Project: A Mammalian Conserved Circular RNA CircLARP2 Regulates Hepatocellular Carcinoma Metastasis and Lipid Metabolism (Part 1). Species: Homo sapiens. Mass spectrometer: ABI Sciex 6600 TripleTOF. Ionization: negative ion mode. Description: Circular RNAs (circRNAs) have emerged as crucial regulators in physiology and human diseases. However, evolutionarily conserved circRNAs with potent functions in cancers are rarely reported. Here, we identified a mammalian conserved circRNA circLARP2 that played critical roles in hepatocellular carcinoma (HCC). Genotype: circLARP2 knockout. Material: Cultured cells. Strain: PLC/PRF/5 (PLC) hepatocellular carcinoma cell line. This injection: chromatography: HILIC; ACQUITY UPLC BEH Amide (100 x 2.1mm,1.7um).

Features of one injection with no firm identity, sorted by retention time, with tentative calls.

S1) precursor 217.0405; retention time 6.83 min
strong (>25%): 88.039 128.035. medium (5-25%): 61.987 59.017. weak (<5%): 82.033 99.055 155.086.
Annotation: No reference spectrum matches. Candidate ion formulas, none certain: C6H9N4O3S- 0.31. Fragments with one fitting formula: 88.039 C3H6NO2-.

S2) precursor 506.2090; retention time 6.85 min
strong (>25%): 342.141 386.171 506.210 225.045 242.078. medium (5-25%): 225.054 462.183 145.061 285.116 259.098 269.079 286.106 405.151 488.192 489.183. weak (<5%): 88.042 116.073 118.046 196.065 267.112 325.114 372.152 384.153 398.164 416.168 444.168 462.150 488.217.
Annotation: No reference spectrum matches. Candidate ion formulas, none certain: C23H32N5O6S- 0.14. Fragments with one fitting formula: 145.061 C5H9N2O3-.

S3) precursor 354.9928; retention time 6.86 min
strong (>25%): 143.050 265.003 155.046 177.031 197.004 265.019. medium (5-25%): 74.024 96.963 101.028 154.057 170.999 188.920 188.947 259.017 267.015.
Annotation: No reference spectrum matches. Candidate ion formulas, none certain: C11H13Cl2N2O5S- 0.25. Fragments with one fitting formula: 74.024 C2H4NO2-. The spectrum may be mixed.

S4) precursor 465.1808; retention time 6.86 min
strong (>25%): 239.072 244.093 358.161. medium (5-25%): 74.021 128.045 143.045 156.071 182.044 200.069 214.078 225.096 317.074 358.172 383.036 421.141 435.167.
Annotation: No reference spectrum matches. Candidate ion formulas, none certain: C21H29N4O6S- 0.09. Precursor loses CH2O to 435.167.

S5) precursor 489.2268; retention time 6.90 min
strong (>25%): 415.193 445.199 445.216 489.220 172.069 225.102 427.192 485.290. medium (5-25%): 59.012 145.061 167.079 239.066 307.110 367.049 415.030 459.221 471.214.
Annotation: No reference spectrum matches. Formula: undetermined. Precursor loses H2O to 471.214. Fragments with one fitting formula: 145.061 C5H9N2O3-.

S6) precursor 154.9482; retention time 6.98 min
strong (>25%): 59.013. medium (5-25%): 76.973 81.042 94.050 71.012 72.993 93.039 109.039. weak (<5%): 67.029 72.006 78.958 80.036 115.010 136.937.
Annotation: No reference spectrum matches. Formula: undetermined. The spectrum may be mixed.

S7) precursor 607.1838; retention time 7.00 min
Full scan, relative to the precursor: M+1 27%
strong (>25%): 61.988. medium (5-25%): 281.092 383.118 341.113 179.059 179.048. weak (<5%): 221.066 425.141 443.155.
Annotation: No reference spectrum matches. Formula: undetermined.

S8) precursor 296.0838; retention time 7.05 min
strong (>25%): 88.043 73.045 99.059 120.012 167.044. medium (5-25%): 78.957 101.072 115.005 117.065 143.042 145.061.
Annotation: Best ion formula, uncertain: C10H15N3NaO6-. Another ion of the same compound would help confirm this. Some main peaks are unassigned, so the spectrum may be mixed.

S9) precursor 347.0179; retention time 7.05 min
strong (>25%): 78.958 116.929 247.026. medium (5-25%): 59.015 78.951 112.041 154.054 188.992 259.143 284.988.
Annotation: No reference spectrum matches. Formula: undetermined. Fragments with one fitting formula: 112.041 C5H6NO2-, 59.015 C2H3O2-.

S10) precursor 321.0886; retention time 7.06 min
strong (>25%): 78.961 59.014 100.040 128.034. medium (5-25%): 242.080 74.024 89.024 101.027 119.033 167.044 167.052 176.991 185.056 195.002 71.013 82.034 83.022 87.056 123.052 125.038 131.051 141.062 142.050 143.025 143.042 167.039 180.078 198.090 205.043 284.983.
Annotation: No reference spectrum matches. Formula: undetermined. Fragments with one fitting formula: 89.024 C3H5O3-, 87.056 C3H7N2O-, 74.024 C2H4NO2-, 71.013 C3H3O2-, 59.014 C2H3O2-. The spectrum may be mixed.

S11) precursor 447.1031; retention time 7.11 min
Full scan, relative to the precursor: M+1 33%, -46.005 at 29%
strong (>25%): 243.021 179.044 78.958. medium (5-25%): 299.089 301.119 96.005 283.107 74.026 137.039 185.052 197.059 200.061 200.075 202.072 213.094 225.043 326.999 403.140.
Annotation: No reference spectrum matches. Formula: undetermined. Fragments with one fitting formula: 74.026 C2H4NO2-.

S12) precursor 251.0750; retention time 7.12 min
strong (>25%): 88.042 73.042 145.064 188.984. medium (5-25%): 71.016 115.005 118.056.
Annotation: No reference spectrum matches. Formula: undetermined. Fragments with one fitting formula: 88.042 C3H6NO2-, 73.042 C2H5N2O-, 71.016 C3H3O2-.

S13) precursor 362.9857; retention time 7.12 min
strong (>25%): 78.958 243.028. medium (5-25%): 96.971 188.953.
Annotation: Reads as inorganic or metal-containing ion.

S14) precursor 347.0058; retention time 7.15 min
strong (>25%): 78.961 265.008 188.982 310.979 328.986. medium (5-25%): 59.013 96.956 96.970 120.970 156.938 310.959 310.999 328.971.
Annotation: Reads as inorganic or metal-containing ion.

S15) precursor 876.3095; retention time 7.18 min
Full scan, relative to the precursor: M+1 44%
strong (>25%): 876.300 [precursor]. medium (5-25%): 759.178 [C28H39O24-]. weak (<5%): 290.091 [C17H12N3O2-] 759.209 [C31H39N2O20-] 272.081 [C17H10N3O-] 338.052 [C14H12NO9-] 454.120 681.195 715.168 715.183 [C22H39N2O24-] 161.039 304.062 306.075 338.037 376.120 399.152 454.096 466.149 563.220 [C21H39O17-] 682.215 715.146 741.136 741.171 760.150 873.519.
Annotation: Best ion formula, uncertain: C33H54N3O24-.
Possible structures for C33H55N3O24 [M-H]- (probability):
alpha-Neu5Ac-(2->3)-Gal-(1->3)-[beta-GlcNAc-(1->6)]-GalNAc, CC(=O)NC1C(OCC2OC(O)C(NC(C)=O)C(OC3OC(CO)C(O)C(OC4(C(=O)O)CC(O)C(NC(C)=O)C(C(O)C(O)CO)O4)C3O)C2O)OC(CO)C(O)C1O (0.11)
CC(=O)NC1C(OC2C(CO)OC(OC3C(O)C(CO)OC(O)C3NC(C)=O)C(O)C2OC2(C(=O)O)CC(O)C(NC(C)=O)C(C(O)C(O)CO)O2)OC(CO)C(O)C1O (0.05)
alpha-Neup5Ac-(2->3)-Galp-(1->4)-GlcpNAc-(1->6)-GalpNAc, CC(=O)NC1C(O)OC(COC2OC(CO)C(OC3OC(CO)C(O)C(OC4(C(=O)O)CC(O)C(NC(C)=O)C(C(O)C(O)CO)O4)C3O)C(O)C2NC(C)=O)C(O)C1O (0.04)
alpha-Neup5Ac-(2->3)-Galp-(1->4)-GlcpNAc-(1->3)-GalpNAc, CC(=O)NC1C(OC2C(O)C(CO)OC(O)C2NC(C)=O)OC(CO)C(OC2OC(CO)C(O)C(OC3(C(=O)O)CC(O)C(NC(C)=O)C(C(O)C(O)CO)O3)C2O)C1O (0.03)
CC(=O)NC1C(O)CC(OCC2OC(O)C(NC(C)=O)C(OC3OC(CO)C(O)C(OC4OC(CO)C(O)C(O)C4O)C3NC(C)=O)C2O)(C(=O)O)OC1C(O)C(O)CO (0.03)
none of these (0.74)

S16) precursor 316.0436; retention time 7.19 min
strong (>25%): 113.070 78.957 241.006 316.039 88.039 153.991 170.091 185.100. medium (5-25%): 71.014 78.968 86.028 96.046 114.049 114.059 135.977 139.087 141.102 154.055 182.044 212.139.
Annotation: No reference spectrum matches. Formula: undetermined. Fragments with one fitting formula: 88.039 C3H6NO2-, 71.014 C3H3O2-. The spectrum may be mixed.
